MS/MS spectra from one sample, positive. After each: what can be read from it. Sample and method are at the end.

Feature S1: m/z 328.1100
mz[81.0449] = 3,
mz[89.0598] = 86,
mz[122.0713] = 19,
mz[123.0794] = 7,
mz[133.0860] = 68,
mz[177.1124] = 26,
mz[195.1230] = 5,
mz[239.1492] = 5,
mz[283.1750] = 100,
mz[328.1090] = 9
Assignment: Small ions: 133.0860 C6H13O3+, 122.0713 C6H8N3+, 89.0598 C4H9O2+. Commonly read as 133.0860 (polyethylene glycol unit), 89.0598 (polyethylene glycol unit), though other structures fit. No formula scored well. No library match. tR 2.8 min.

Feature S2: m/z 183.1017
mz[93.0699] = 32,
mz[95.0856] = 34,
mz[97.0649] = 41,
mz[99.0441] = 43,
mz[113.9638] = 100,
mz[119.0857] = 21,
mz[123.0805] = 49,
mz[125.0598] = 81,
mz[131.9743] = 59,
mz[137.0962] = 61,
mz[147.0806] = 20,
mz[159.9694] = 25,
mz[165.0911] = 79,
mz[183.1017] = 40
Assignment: Ion C10H15O3+, likely [M+H]+ of C10H14O3; structure open. tR 3.1 min.
Peak assignments: 183.1017 precursor; 165.0911 C10H13O2+; 147.0806 C10H11O+; 137.0962 C9H13O+; 125.0598 C7H9O2+; 123.0805 C8H11O+; 119.0857 C9H11+; 99.0441 C5H7O2+; 97.0649 C6H9O+; 95.0856 C7H11+; 93.0699 C7H9+

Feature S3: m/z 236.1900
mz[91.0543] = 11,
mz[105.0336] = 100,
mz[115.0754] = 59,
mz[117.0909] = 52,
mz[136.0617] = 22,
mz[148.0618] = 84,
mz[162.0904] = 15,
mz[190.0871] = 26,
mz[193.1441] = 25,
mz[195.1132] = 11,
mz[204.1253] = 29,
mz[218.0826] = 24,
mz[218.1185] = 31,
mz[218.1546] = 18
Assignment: No formula scored well. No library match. tR 3.2 min.

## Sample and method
Sample origin: Pseudo-nitzschia delicatissima
Instrument: Q-Exactive
Extract: filtered (DOM)
Material: culture dissolved organic matter
Project: Pseudonitzschia Metabolomes
